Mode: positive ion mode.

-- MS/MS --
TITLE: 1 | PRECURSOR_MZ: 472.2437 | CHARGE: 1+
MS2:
168.0652: 4
180.1017: 100 [C10H14NO2+]
181.1049: 3
303.1683: 29 [C17H23N2O3+]
347.1588: 26 [C18H23N2O5+]
Call: Tentative composition C25H34N3O6+. Another ion of the same compound would help confirm this. Eluted at 226 s.

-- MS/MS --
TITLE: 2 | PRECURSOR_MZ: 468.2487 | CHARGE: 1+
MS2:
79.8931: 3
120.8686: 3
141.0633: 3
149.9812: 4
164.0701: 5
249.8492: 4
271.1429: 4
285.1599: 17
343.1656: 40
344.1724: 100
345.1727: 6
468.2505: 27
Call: Tentative formulas, best first: C26H34N3O5+ (80% of fragment height). Top candidate: [M+H]+ of C26H33N3O5. Assuming C26H34N3O5+: assigned ions: 343.1656 C19H23N2O4+, 285.1599 C17H21N2O2+, 164.0701 C9H10NO2+. Eluted at 231 s.

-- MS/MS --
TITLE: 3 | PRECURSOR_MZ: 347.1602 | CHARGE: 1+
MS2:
101.0236: 7 [C4H5O3+]
145.8654: 7
147.8080: 6
159.0181: 8
215.1175: 100 [C13H15N2O+]
315.1352: 8
347.1578: 14 [precursor]
Call: Likely formula C18H22N2O5 ([M+H]+, ion C18H23N2O5+). Eluted at 222 s.

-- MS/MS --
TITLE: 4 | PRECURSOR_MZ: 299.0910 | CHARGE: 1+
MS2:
54.9843: 5
72.0561: 11
98.9527: 6
153.8906: 6
169.2063: 8
179.0336: 100 [C9H7O4+]
197.0455: 13
295.6958: 7
Call: Tentative composition C17H15O5+. Eluted at 191 s.

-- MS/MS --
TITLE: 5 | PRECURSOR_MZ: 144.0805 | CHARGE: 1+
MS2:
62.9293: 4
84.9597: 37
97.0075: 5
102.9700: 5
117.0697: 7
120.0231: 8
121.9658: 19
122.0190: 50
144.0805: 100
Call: Ion formula C10H10N+; adduct and structure open. May be an in-source fragment. Much of the strong signal is not assigned to this ion. Eluted at 196 s.

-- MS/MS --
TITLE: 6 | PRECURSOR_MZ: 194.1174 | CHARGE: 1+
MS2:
58.0654: 21 [C3H8N+]
71.9520: 15
107.0487: 2
111.9682: 7
112.9664: 2
112.9781: 7
129.9788: 4
130.9888: 6
135.0437: 65 [C8H7O2+ (C3H9N lost)]
147.1169: 4
157.1012: 5
175.1110: 5
194.1170: 100 [precursor]
Call: Likely formula C11H16NO2 ([M]+, ion C11H16NO2+). Eluted at 200 s.
Possible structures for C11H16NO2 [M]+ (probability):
0.48 (4-carboxyphenyl)methyl-trimethylazanium, C[N+](C)(C)Cc1ccc(C(=O)O)cc1
0.03 (3-carboxyphenyl)methyl-trimethylazanium, C[N+](C)(C)Cc1cccc(C(=O)O)c1
0.49 something else

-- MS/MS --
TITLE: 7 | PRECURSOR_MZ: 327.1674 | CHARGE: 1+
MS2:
147.0653: 5
202.0835: 53 [C10H13NNaO2+]
203.0873: 4
327.1671: 100 [precursor]
Call: Tentative composition C17H24N2NaO3+. Eluted at 235 s.

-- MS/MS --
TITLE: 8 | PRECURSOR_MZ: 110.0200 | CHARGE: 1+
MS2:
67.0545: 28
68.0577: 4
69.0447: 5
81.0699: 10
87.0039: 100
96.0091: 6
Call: Not annotated. Eluted at 218 s.

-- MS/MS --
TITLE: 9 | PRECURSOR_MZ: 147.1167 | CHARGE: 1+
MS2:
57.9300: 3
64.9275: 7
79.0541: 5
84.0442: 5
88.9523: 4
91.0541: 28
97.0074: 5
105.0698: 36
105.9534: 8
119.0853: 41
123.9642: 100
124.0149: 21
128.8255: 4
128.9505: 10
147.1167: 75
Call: Tentative composition C11H15+. Eluted at 202 s.

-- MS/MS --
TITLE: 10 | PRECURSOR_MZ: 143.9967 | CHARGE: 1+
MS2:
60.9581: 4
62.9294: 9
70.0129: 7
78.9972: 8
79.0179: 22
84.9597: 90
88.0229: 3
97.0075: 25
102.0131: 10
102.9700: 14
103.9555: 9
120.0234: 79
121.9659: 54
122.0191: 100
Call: Reads as inorganic or metal-containing ion. This scan alone may not settle the call. Eluted at 231 s.

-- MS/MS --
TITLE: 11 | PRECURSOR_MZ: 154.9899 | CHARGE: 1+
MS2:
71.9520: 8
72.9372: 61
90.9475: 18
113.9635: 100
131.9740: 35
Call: Reads as inorganic or metal-containing ion. Eluted at 217 s.

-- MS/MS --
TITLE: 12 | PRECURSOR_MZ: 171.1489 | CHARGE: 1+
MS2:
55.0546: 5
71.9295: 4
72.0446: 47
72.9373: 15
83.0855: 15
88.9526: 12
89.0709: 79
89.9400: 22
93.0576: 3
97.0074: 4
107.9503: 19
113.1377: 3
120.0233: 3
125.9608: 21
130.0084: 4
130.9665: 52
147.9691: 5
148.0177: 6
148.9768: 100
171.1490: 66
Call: Tentative composition C9H19N2O+. Much of the strong signal is not assigned to this ion. Eluted at 232 s.

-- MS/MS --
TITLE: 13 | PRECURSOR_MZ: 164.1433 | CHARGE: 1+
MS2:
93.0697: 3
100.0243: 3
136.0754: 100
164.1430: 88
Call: Ion formula C11H18N+; adduct and structure open. Eluted at 203 s.

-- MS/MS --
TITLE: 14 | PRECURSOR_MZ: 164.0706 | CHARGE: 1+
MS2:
100.0242: 7
136.0754: 100 [C8H10NO+ (CO lost)]
137.0793: 3
164.0700: 24 [precursor]
Call: Ion formula C9H10NO2+; adduct and structure open. This scan alone may not settle the call. Eluted at 205 s.
Possible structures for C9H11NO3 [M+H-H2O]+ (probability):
0.27 Tyrosine, NC(Cc1ccc(O)cc1)C(=O)O
0.73 something else

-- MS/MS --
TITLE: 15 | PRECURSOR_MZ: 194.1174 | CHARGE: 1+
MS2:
58.0655: 16 [C3H8N+]
71.9520: 27
107.0487: 2
111.9678: 11
112.9664: 2
112.9783: 12
129.9787: 2
130.9886: 11
135.0437: 58 [C8H7O2+ (C3H9N lost)]
136.0469: 2
194.1171: 100 [precursor]
Call: Likely formula C11H16NO2 ([M]+, ion C11H16NO2+). Eluted at 221 s.
Possible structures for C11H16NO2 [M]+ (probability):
0.48 (4-carboxyphenyl)methyl-trimethylazanium, C[N+](C)(C)Cc1ccc(C(=O)O)cc1
0.03 (3-carboxyphenyl)methyl-trimethylazanium, C[N+](C)(C)Cc1cccc(C(=O)O)c1
0.49 something else

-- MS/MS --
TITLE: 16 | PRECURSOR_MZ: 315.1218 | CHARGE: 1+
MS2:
94.9885: 4
107.0490: 32 [C7H7O+]
107.1260: 4
116.0548: 4
123.0437: 10 [C7H7O2+]
133.0645: 100 [C9H9O+]
149.0597: 39 [C9H9O2+]
154.9794: 4
279.1007: 9 [C18H15O3+ (2 H2O lost)]
297.1116: 17 [C18H17O4+ (H2O lost)]
315.1229: 9 [precursor]
Call: [M+H]+ of C18H18O5; a weak lead is 6-Hydroxyenterolactone, O=C1OCC(Cc2cccc(O)c2)C1Cc1cc(O)ccc1O or something close to it. Likely class: Furanoid lignans. Eluted at 214 s.
Possible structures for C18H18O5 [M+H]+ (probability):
0.26 5-Hydroxyenterolactone, O=C1OCC(Cc2cccc(O)c2)C1Cc1cc(O)cc(O)c1
0.10 4'-Hydroxyenterolactone, O=C1OCC(Cc2ccc(O)c(O)c2)C1Cc1cccc(O)c1
0.08 4-Hydroxyenterolactone, O=C1OCC(Cc2cccc(O)c2)C1Cc1ccc(O)c(O)c1
0.04 6'-Hydroxyenterolactone, O=C1OCC(Cc2cc(O)ccc2O)C1Cc1cccc(O)c1
0.04 6-Hydroxyenterolactone, O=C1OCC(Cc2cccc(O)c2)C1Cc1cc(O)ccc1O
0.48 something else

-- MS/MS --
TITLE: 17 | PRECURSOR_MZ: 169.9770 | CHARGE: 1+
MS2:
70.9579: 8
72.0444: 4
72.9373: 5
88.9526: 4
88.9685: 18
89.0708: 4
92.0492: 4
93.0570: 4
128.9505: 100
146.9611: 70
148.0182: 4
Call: Reads as inorganic or metal-containing ion. Eluted at 233 s.

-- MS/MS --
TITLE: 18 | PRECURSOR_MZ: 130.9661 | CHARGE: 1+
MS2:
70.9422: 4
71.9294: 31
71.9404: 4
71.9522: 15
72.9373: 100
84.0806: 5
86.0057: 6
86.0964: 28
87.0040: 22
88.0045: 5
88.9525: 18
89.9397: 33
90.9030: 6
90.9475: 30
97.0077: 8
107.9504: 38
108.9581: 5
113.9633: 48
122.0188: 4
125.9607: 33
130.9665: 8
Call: Reads as inorganic or metal-containing ion. Eluted at 196 s.

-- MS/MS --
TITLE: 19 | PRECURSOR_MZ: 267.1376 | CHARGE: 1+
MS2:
107.0490: 100 [C7H7O+]
132.0091: 5
133.0649: 40 [C9H9O+]
147.0802: 12 [C10H11O+]
267.1376: 29 [precursor]
Call: Likely formula C18H18O2 ([M+H]+, ion C18H19O2+). Eluted at 222 s.
Possible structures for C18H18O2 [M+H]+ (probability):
0.08 4b,5,6,10b,11,12-hexahydrochrysene-2,8-diol, Oc1ccc2c(c1)CCC1c3ccc(O)cc3CCC21
0.05 Oc1ccc2c(c1)CCC1(C2)Cc2ccc(O)cc2C1
0.04 Oc1ccc2c(c1)CC1(CC2)Cc2ccc(O)cc2C1
0.83 something else

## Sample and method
Sample origin: Rattus norvegicus
Mass spectrometer: Q Exactive
Preparation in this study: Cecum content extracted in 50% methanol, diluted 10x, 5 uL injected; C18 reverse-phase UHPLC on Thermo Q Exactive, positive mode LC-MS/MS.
Study design: Rat cecum samples from two sites (MI and NY) were profiled by untargeted metabolomics as part of a study mapping gene-microbiome interactions and their effect on the microbiome and metabolome. Samples are run in plates together with blanks, washes and standard mixes.
Run details: material: cecum; setting: site NY; extract: 50% MeOH; method: C18 reverse phase, positive mode, Q Exactive
Title: CMI - SEED - Cecum Metabolomics
